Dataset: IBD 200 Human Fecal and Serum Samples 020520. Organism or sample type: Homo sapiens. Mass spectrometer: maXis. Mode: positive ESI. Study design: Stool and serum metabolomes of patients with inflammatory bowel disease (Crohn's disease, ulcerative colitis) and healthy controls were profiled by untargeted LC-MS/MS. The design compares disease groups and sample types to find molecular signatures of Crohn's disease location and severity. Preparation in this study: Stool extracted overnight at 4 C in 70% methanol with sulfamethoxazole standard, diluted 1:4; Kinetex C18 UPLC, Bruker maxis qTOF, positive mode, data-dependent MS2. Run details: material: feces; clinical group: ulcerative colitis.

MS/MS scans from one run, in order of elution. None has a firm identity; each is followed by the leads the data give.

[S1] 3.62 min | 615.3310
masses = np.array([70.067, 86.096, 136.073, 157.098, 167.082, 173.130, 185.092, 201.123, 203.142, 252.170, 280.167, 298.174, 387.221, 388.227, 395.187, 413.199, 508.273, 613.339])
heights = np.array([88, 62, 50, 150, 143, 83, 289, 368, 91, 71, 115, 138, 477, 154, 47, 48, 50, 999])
ion = ["C4H8N+", "C5H12N+", "C3H10N3O3+", "C7H13N2O2+", "C8H11N2O2+", "C8H17N2O2+", "C8H13N2O3+", "C9H17N2O3+", "C14H19O+", "C13H22N3O2+", "", "", "", "", "", "", "C24H38N5O7+", ""]
C27H47N6O10+; most likely C27H46N6O10 as [M+H]+. No structure assigned. Likely class: Polypeptides.

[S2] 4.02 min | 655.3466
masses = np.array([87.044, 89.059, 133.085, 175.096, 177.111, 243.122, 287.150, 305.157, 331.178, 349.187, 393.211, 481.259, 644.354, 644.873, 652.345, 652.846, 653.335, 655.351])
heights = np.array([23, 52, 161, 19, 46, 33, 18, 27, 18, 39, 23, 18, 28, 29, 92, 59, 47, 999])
ion = ["C4H7O2+", "C4H9O2+", "C6H13O3+", "C8H15O4+", "C8H17O4+", "", "", "", "C16H27O7+", "C16H29O8+", "", "", "", "", "", "", "", "precursor"]
Ion formula probably C28H56NaO15+. A better scan would help confirm this.
Candidates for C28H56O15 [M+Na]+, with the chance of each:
- COC(=O)CCOCCOCCOCCOCCOCCOCCOCCOCCOCCOCCOCCOCCO (0.28)
- none of these (0.72)

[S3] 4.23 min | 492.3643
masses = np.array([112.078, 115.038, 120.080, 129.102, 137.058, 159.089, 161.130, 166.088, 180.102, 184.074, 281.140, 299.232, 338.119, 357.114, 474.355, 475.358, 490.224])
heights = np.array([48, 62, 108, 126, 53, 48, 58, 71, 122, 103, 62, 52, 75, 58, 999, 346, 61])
ion = ["", "C5H7O3+", "C8H10N+", "", "C8H9O2+", "", "", "", "C10H14NO2+", "C12H10NO+", "C15H21O5+", "", "", "", "C29H48NO4+ (loss of H2O)", "", ""]
C29H50NO5+; most likely C29H49NO5 as [M+H]+. No structure assigned. A better scan would help confirm this.

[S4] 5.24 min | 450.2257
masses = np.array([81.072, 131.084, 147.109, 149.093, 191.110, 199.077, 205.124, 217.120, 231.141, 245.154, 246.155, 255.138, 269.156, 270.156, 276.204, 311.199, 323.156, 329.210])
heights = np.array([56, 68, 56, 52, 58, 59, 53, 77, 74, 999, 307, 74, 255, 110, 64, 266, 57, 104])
ion = ["C6H9+", "C10H11+", "", "", "C9H19O2S+", "", "", "C14H17O2+", "C12H23O2S+", "C16H21O2+", "", "", "", "", "", "C21H27O2+", "", ""]
Ion formula probably C24H36NO5S+.

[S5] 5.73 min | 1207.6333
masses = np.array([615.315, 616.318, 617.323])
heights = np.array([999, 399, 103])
Ion formula C66H88N8NaO12+; adduct and structure open. This ion alone may not settle the call. Much of the strong signal is not assigned to this ion.

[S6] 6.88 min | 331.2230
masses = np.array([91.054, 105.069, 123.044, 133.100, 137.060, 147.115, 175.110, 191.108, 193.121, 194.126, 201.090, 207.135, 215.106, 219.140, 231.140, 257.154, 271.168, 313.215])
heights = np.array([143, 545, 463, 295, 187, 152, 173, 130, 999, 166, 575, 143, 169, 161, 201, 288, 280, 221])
ion = ["C7H7+", "C8H9+", "C7H7O2+", "C10H13+", "C8H9O2+", "", "C12H15O+", "C12H15O2+", "C12H17O2+", "", "C13H13O2+", "", "C14H15O2+", "C14H19O2+", "C15H19O2+", "C17H21O2+ (loss of C4H10O)", "C18H23O2+ (loss of C3H8O)", "C21H29O2+ (loss of H2O)"]
[M+H]+ of C21H30O3; best candidate, uncertain: 11-Hydroxy-THC, CCCCCc1cc(O)c2c(c1)OC(C)(C)C1CCC(CO)=CC21.

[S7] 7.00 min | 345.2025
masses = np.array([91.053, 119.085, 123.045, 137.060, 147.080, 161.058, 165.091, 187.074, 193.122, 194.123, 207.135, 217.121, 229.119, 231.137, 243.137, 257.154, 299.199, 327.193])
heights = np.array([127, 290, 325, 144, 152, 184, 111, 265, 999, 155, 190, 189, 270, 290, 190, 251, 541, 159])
ion = ["C7H7+", "C9H11+", "C7H7O2+", "C8H9O2+", "C10H11O+", "", "C10H13O2+", "C12H11O2+", "C12H17O2+", "", "", "C14H17O2+", "", "C15H19O2+", "C16H19O2+", "C17H21O2+ (loss of C4H8O2)", "C20H27O2+ (loss of CH2O2)", "C21H27O3+ (loss of H2O)"]
[M+H]+ of C21H28O4; best candidate, uncertain: 11-Nor-9-carboxy-.DELTA.9-THC, CCCCCc1cc(O)c2c(c1)OC(C)(C)C1CCC(C(=O)O)=CC21.
Candidates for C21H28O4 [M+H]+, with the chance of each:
- 11-Nor-9-carboxy-.DELTA.9-THC, CCCCCc1cc(O)c2c(c1)OC(C)(C)C1CCC(C(=O)O)=CC21 (0.61)
- C=C(C)C1CCC(C(=O)O)=CC1c1c(O)cc(CCCCC)cc1O (0.14)
- none of these (0.25)

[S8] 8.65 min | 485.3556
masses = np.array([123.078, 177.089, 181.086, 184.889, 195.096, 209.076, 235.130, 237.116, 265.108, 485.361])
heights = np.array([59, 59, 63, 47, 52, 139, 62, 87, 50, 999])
ion = ["C6H12NaO+", "C9H14NaO2+", "C10H13O3+", "", "", "C9H14NaO4+", "C12H20NaO3+", "", "", "precursor"]
C29H50NaO4+; most likely C29H50O4 as [M+Na]+. No structure assigned. Likely class: Prenol lipids. This ion alone may not settle the call.

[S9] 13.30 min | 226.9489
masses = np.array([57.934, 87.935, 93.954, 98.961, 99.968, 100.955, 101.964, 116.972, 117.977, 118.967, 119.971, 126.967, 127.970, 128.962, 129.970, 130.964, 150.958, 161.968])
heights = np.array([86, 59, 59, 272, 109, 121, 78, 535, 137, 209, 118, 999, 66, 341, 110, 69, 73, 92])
Likely inorganic or metal-containing ion.

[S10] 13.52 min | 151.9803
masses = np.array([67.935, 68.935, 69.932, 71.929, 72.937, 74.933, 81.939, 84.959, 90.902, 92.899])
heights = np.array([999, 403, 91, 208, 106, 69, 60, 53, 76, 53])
Likely inorganic or metal-containing ion.
